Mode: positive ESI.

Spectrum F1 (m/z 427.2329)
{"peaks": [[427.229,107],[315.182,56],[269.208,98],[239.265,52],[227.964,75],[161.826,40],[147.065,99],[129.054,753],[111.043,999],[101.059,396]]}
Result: Low-mass fragments fit 129.054 C6H9O3+, 111.043 C6H7O2+, 101.059 C5H9O2+. It comes off at 13.2 min.

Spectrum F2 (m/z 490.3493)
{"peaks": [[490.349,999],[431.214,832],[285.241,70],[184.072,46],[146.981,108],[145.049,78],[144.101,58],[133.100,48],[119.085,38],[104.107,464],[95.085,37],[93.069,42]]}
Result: Low-mass fragments fit 144.101 C7H14NO2+, 133.100 C10H13+, 104.107 C5H14NO+, 93.069 C7H9+. It comes off at 13.5 min.

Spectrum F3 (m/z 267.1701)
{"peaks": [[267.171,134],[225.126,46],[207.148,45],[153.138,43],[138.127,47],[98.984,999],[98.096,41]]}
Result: [M+H]+ of C12H27O4P; best candidate, uncertain: Tributyl phosphate, CCCCOP(=O)(OCCCC)OCCCC. Confidence 0.56. It comes off at 13.0 min.
Assigned peaks: 98.984: H4O4P+ loss of C12H24; 267.171: C12H28O4P+ precursor
Candidates for C12H27O4P [M+H]+, with the chance of each: Tributyl phosphate, CCCCOP(=O)(OCCCC)OCCCC: 56%; Triisobutyl phosphate, CC(C)COP(=O)(OCC(C)C)OCC(C)C: 4%; other: 40%

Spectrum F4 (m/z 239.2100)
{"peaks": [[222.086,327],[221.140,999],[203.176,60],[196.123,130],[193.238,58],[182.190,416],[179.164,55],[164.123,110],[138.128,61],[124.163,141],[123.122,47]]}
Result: Ion formula C14H27N2O+; adduct and structure open. A better scan would help confirm this. Some main peaks are unassigned, so the spectrum may be mixed. It comes off at 13.3 min.

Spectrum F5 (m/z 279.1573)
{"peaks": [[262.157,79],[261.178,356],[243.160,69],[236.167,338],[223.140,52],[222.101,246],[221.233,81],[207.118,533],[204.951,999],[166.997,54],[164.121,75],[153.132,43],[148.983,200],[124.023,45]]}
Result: Ion formula probably C16H23O4+. A better scan would help confirm this. Some main peaks are unassigned, so the spectrum may be mixed. It comes off at 12.5 min.

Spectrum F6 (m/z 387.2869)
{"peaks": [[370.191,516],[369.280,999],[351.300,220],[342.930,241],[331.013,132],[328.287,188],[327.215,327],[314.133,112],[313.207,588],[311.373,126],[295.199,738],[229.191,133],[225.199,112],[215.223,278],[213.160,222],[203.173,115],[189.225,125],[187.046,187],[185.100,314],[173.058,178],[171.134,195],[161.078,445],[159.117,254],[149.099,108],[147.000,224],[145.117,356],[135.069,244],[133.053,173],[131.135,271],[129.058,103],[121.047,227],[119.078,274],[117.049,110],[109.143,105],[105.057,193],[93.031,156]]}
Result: Ion formula C25H39O3+; adduct and structure open. A better scan would help confirm this. Some main peaks are unassigned, so the spectrum may be mixed. It comes off at 13.2 min.

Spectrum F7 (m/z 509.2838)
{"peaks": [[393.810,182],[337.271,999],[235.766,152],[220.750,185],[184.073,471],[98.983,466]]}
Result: Tentative formulas, best first: C24H46O9P+ (66% of fragment height). It comes off at 12.5 min.

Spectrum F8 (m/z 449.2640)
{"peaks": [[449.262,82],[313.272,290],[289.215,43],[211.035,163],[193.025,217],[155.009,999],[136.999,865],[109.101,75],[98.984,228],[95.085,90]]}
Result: Low-mass fragments fit 109.101 C8H13+, 95.085 C7H11+. Tentative formulas, best first: C22H42O7P+ (100% of fragment height). It comes off at 13.4 min.

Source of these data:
Organism or sample type: Mus musculus
This injection: material: lung; method: LC-MS/MS lipidomics, HSS T3 column, Velos Orbitrap, positive mode; strain: C57BL/6J
Title: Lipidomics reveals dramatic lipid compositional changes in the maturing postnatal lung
